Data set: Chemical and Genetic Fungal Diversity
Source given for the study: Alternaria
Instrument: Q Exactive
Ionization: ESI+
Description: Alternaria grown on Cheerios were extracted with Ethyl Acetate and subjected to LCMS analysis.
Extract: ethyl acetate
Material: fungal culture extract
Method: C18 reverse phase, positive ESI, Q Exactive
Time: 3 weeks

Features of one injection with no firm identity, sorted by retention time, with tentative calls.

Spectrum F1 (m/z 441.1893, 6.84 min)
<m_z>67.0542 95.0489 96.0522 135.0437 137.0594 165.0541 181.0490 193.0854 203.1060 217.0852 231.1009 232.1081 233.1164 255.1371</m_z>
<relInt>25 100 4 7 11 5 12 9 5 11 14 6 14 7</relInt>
<ann>"C5H7+" "C6H7O+" "" "C8H7O2+" "C8H9O2+" "C9H9O3+" "C9H9O4+" "C11H13O3+" "C13H15O2+" "C13H13O3+" "C14H15O3+" "" "C14H17O3+" "C17H19O2+"</ann>
Call: C25H29O7+; most likely C25H28O7 as [M+H]+. No structure assigned. Confidence 0.82.

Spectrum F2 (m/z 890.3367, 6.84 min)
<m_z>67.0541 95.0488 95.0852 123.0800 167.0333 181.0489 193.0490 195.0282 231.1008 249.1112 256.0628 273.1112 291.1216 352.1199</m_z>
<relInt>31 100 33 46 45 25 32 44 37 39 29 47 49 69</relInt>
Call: Small ions: 123.0800 C8H11O+, 95.0852 C7H11+, 95.0488 C6H7O+, 67.0541 C5H7+.

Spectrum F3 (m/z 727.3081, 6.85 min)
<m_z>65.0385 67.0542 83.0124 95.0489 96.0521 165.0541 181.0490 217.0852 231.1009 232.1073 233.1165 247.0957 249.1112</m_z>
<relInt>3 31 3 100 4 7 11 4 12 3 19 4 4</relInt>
<ann>"" "C5H7+" "" "C6H7O+" "" "C9H9O3+" "C9H9O4+" "C13H13O3+" "C14H15O3+" "" "C14H17O3+" "C14H15O4+" "C14H17O4+"</ann>
Call: Best ion formula, uncertain: C42H47O11+. Confidence 0.67.

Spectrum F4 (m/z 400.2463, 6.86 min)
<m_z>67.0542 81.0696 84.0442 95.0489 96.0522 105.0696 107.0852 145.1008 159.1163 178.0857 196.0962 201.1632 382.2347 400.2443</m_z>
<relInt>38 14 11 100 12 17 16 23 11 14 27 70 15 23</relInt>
<ann>"C5H7+ from *C=CC=CC" "C6H9+" "C4H6NO+" "C6H7O+" "" "C8H9+" "C8H11+" "C11H13+" "C12H15+" "C10H12NO2+" "C10H14NO3+" "C15H21+" "" "C24H34NO4+ precursor"</ann>
Call: [M+H]+ of C24H33NO4, probably Altersetin, CC=CC=CC1C=CC2CC(C)CCC2C1(C)C(O)=C1C(=O)NC(C(C)O)C1=O. Class: Pyrrolines. Confidence 0.77.
Candidates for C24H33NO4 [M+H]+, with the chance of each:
0.77 Altersetin, CC=CC=CC1C=CC2CC(C)CCC2C1(C)C(O)=C1C(=O)NC(C(C)O)C1=O
0.10 CC=CC=CC1C=CC2CC(C)CCC2C1(C)C(O)=C1C(=O)C(CO)N(C)C1=O
0.13 none of these

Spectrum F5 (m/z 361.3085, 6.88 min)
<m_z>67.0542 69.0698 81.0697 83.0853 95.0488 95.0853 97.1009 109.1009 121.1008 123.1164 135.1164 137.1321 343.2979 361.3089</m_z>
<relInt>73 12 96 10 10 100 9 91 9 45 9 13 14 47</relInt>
<ann>"C5H7+" "C5H9+" "C6H9+" "C6H11+" "C6H7O+" "C7H11+" "C7H13+" "C8H13+" "C9H13+" "C9H15+" "C10H15+" "C10H17+" "C24H39O+" "C24H41O2+ precursor"</ann>
Call: A weak lead: FA 24:4, C24H40O2, [M+H]+. Confidence 0.75.

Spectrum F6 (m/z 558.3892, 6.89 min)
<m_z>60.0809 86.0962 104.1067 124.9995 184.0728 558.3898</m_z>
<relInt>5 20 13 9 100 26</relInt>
<ann>"C3H10N+" "C5H12N+" "C5H14NO+" "C2H6O4P+" "C5H15NO4P+" "C30H57NO6P+ precursor"</ann>
Call: Likely the lipid LPC 22:2 or its isomer PC O-22:2 (C30H58NO7P, [M+H-H2O]+). Confidence 0.78.

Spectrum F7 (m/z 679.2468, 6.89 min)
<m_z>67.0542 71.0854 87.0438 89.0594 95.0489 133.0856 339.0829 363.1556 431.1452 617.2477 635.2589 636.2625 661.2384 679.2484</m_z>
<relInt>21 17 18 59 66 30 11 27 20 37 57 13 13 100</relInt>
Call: Candidate ion formulas, none certain: C33H44O13P+ (score 0.34, explains 96%). Precursor loses H2O to 661.2384, CO2 to 635.2589. Small ions: 133.0856 C6H13O3+, 95.0489 C6H7O+, 89.0594 C4H9O2+, 87.0438 C4H7O2+, 71.0854 C5H11+, 67.0542 C5H7+.

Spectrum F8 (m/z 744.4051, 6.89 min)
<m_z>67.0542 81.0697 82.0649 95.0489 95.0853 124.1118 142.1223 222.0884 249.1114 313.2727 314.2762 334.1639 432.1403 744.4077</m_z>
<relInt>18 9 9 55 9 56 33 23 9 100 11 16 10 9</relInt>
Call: Candidate ion formulas, none certain: C39H58N3O11+ (score 0.20, explains 96%). Small ions: 142.1223 C8H16NO+, 124.1118 C8H14N+, 95.0853 C7H11+, 95.0489 C6H7O+, 82.0649 C5H8N+, 81.0697 C6H9+, 67.0542 C5H7+.

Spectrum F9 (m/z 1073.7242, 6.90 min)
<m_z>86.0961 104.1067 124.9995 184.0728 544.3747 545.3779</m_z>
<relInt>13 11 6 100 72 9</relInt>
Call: Small ions: 104.1067 C5H14NO+, 86.0961 C5H12N+.

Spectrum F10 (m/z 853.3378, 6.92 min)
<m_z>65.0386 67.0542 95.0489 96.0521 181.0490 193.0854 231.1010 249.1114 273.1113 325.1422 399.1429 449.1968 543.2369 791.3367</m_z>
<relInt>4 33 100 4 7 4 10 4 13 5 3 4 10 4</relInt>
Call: Small ions: 95.0489 C6H7O+, 67.0542 C5H7+.

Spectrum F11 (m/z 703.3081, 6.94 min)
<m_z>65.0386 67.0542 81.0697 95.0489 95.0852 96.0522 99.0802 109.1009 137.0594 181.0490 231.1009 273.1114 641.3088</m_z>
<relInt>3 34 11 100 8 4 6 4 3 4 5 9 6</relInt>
<ann>"" "C5H7+" "C6H9+" "C6H7O+" "C7H11+" "" "C6H11O+" "C8H13+" "" "C9H9O4+" "C14H15O3+" "C16H17O4+" "C39H45O8+"</ann>
Call: Best ion formula, uncertain: C40H47O11+. Another ion of the same compound would help confirm this. Confidence 0.56.

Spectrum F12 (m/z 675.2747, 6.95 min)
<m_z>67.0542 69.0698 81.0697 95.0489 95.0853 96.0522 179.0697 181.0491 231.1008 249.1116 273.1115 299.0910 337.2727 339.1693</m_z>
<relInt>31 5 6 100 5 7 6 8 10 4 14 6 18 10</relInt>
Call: Candidate ion formulas, none certain: C36H44NaO11+ (score 0.18, explains 90%). Small ions: 95.0853 C7H11+, 95.0489 C6H7O+, 81.0697 C6H9+, 67.0542 C5H7+.

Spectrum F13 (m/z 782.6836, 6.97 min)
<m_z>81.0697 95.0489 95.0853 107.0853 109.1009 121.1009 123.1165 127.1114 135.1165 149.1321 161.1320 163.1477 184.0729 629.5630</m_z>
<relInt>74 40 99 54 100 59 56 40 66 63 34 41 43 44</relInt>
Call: Small ions: 163.1477 C12H19+, 161.1320 C12H17+, 149.1321 C11H17+, 135.1165 C10H15+, 127.1114 C8H15O+, 123.1165 C9H15+, 121.1009 C9H13+, 109.1009 C8H13+, 107.0853 C8H11+, 95.0853 C7H11+, 95.0489 C6H7O+, 81.0697 C6H9+.

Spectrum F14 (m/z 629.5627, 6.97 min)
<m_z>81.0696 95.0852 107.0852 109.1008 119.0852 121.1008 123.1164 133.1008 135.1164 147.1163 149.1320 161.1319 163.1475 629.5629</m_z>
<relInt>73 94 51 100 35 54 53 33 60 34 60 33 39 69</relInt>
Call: Candidate ion formulas, none certain: C45H73O+ (score 0.83, explains 100%). Top candidate: [M+H]+ of C45H72O. If C45H73O+: fragments: 163.1475 C12H19+, 161.1319 C12H17+, 149.1320 C11H17+, 147.1163 C11H15+, 135.1164 C10H15+, 133.1008 C10H13+, 123.1164 C9H15+, 121.1008 C9H13+, 119.0852 C9H11+, 109.1008 C8H13+, 107.0852 C8H11+, 95.0852 C7H11+, 81.0696 C6H9+.

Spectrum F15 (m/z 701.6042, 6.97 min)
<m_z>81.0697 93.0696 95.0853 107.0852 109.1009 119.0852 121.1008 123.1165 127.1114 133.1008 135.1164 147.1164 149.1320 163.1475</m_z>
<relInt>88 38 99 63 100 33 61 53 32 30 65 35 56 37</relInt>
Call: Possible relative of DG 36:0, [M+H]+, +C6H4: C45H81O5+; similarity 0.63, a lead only. Candidate ion formulas, none certain: C45H81O5+ (score 0.60, explains 100%). Top candidate: [M+H]+ of C45H80O5. If C45H81O5+: fragment formulas: 163.1475 C12H19+, 149.1320 C11H17+, 147.1164 C11H15+, 135.1164 C10H15+, 133.1008 C10H13+, 127.1114 C8H15O+, 123.1165 C9H15+, 121.1008 C9H13+, 119.0852 C9H11+, 109.1009 C8H13+, 107.0852 C8H11+, 95.0853 C7H11+, 93.0696 C7H9+, 81.0697 C6H9+.

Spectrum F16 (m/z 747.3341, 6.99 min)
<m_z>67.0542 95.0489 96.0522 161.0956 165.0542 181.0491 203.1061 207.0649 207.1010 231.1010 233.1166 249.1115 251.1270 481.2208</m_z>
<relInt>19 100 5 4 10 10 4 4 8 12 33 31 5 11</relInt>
<ann>"C5H7+" "C6H7O+" "" "C11H13O+" "C9H9O3+" "C9H9O4+" "C13H15O2+" "C11H11O4+" "C12H15O3+" "C14H15O3+" "C14H17O3+" "C14H17O4+" "C14H19O4+" "C28H33O7+"</ann>
Call: Best ion formula, uncertain: C42H51O12+. Confidence 0.82.

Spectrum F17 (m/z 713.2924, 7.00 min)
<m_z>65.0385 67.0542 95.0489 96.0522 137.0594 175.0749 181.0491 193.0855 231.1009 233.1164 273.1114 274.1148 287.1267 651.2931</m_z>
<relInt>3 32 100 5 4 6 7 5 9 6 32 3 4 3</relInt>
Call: Candidate ion formulas, none certain: C41H45O11+ (score 0.44, explains 93%). Small ions: 95.0489 C6H7O+, 67.0542 C5H7+.

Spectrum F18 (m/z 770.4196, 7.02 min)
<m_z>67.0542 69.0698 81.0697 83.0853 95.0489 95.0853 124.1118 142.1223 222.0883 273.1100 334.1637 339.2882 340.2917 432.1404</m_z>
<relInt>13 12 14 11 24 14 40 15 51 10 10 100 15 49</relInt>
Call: Small ions: 142.1223 C8H16NO+, 124.1118 C8H14N+, 95.0853 C7H11+, 95.0489 C6H7O+, 83.0853 C6H11+, 81.0697 C6H9+, 69.0698 C5H9+, 67.0542 C5H7+.

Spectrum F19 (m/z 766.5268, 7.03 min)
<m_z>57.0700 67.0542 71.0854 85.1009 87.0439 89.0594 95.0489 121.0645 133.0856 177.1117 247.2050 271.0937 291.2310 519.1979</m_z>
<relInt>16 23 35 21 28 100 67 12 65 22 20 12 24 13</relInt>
<ann>"C4H9+" "C5H7+" "C5H11+" "C6H13+" "C4H7O2+" "C4H9O2+" "C6H7O+" "C8H9O+" "C6H13O3+" "C8H17O4+" "C17H27O+" "" "C19H31O2+" ""</ann>
Call: Tentatively CCCCCCCCCc1ccc(OCCOCCOCCOCCOCCOCCOCCOCCOCCOCCOCCOCCO)cc1 or a related isomer (C39H72O13, [M+NH4]+). Class: Phenol ethers. Confidence 0.52.
Candidates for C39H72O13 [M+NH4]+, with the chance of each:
0.34 CCCCCCCCCc1ccc(OCCOCCOCCOCCOCCOCCOCCOCCOCCOCCOCCOCCO)cc1
0.10 CCCCCCC(C)(C)c1ccc(OCCOCCOCCOCCOCCOCCOCCOCCOCCOCCOCCOCCO)cc1
0.06 CCC(C)CCC(CC)c1ccc(OCCOCCOCCOCCOCCOCCOCCOCCOCCOCCOCCOCCO)cc1
0.03 CCCCC(CCCC)c1ccc(OCCOCCOCCOCCOCCOCCOCCOCCOCCOCCOCCOCCO)cc1
0.47 none of these

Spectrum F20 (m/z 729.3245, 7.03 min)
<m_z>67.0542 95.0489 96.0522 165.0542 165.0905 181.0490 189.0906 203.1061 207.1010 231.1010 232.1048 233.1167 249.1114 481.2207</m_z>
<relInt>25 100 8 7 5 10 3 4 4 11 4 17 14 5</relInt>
<ann>"C5H7+" "C6H7O+" "" "C9H9O3+" "C10H13O2+" "C9H9O4+" "" "C13H15O2+" "C12H15O3+" "C14H15O3+" "" "C14H17O3+" "C14H17O4+" "C28H33O7+"</ann>
Call: Best ion formula, uncertain: C42H49O11+. Another ion of the same compound would help confirm this. Confidence 0.77.

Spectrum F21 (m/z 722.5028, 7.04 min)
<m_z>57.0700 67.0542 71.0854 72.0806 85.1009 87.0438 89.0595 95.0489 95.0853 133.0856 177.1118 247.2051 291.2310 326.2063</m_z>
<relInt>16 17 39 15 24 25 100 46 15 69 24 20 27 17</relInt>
<ann>"C4H9+" "C5H7+" "C5H11+" "" "C6H13+" "C4H7O2+" "C4H9O2+" "C6H7O+" "C7H11+" "C6H13O3+" "C8H17O4+" "C17H27O+" "C19H31O2+" ""</ann>
Call: Tentatively CCCCCCCCCc1ccc(OCCOCCOCCOCCOCCOCCOCCOCCOCCOCCOCCO)cc1 or a related isomer (C37H68O12, [M+NH4]+). Class: Phenol ethers. Confidence 0.52.
Candidates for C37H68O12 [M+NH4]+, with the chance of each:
0.37 CCCCCCCCCc1ccc(OCCOCCOCCOCCOCCOCCOCCOCCOCCOCCOCCO)cc1
0.11 CCCCCCC(C)(C)c1ccc(OCCOCCOCCOCCOCCOCCOCCOCCOCCOCCOCCO)cc1
0.06 CCC(C)CCC(CC)c1ccc(OCCOCCOCCOCCOCCOCCOCCOCCOCCOCCOCCO)cc1
0.46 none of these

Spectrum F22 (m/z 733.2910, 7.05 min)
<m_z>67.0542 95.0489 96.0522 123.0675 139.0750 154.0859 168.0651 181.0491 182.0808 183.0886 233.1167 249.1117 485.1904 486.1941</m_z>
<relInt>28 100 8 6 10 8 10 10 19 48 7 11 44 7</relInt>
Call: Small ions: 168.0651 C8H10NO3+, 154.0859 C8H12NO2+, 95.0489 C6H7O+, 67.0542 C5H7+.

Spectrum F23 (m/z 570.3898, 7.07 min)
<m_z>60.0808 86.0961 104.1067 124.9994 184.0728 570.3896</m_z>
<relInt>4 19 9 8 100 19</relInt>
<ann>"C3H10N+" "C5H12N+" "C5H14NO+" "C2H6O4P+" "C5H15NO4P+" "C31H57NO6P+ precursor"</ann>
Call: Best ion formula, uncertain: C31H57NO6P+. Confidence 0.61.

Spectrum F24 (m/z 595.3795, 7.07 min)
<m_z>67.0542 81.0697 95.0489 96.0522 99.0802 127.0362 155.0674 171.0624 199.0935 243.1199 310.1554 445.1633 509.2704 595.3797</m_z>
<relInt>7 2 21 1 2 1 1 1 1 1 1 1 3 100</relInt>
<ann>"C5H7+" "C6H9+" "C6H7O+" "" "C6H11O+" "C4H8NaO3+" "C6H12NaO3+" "C6H12NaO4+" "C8H16NaO4+" "C10H20NaO5+" "" "" "C25H42NaO9+" "C31H56NaO9+ precursor"</ann>
Call: Best ion formula, uncertain: C31H56NaO9+. Another ion of the same compound would help confirm this. Confidence 0.58.

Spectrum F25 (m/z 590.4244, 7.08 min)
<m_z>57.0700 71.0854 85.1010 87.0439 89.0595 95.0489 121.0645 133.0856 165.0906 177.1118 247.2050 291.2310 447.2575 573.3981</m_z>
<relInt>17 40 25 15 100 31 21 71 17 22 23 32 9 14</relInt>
<ann>"C4H9+" "C5H11+" "C6H13+" "C4H7O2+" "" "C6H7O+" "C8H9O+" "" "C10H13O2+" "" "C17H27O+" "C19H31O2+" "C22H39O9+" "C31H57O9+"</ann>
Call: Tentatively CCCCCCCCCc1ccc(OCCOCCOCCOCCOCCOCCOCCOCCO)cc1 or a related isomer (C31H56O9, [M+NH4]+). Confidence 0.52.
Candidates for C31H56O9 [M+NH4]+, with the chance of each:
0.30 CCCCCCCCCc1ccc(OCCOCCOCCOCCOCCOCCOCCOCCO)cc1
0.20 CCCCCCC(C)(C)c1ccc(OCCOCCOCCOCCOCCOCCOCCOCCO)cc1
0.50 none of these

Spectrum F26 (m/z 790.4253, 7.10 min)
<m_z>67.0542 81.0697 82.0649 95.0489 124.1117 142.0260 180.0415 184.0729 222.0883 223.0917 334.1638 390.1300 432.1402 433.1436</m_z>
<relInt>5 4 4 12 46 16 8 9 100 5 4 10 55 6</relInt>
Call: Small ions: 124.1117 C8H14N+, 95.0489 C6H7O+, 67.0542 C5H7+.

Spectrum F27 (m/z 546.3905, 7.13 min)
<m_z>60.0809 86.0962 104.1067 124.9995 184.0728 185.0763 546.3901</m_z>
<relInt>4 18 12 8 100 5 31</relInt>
<ann>"C3H10N+" "C5H12N+" "C5H14NO+" "C2H6O4P+" "C5H15NO4P+" "" "C29H57NO6P+ precursor"</ann>
Call: C29H57NO6P+; most likely C29H56NO6P as [M+H]+. No structure assigned. This scan alone may not settle the call. Confidence 0.71.

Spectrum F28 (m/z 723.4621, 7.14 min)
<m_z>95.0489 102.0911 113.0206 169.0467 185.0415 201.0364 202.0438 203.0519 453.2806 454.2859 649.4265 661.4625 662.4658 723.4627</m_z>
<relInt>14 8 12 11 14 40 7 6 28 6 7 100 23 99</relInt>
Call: Small ions: 102.0911 C5H12NO+, 95.0489 C6H7O+.

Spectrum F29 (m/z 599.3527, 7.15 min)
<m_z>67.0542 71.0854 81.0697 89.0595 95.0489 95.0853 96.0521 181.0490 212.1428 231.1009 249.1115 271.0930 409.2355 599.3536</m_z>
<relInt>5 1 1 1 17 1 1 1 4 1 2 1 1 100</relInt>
<ann>"C5H7+" "C5H11+" "C6H9+" "" "C6H7O+" "C7H11+" "" "C9H9O4+" "" "C14H15O3+" "C14H17O4+" "C14H16NaO4+" "C24H34NaO4+" "C33H52NaO8+ precursor"</ann>
Call: Best ion formula, uncertain: C33H52NaO8+. Confidence 0.58.
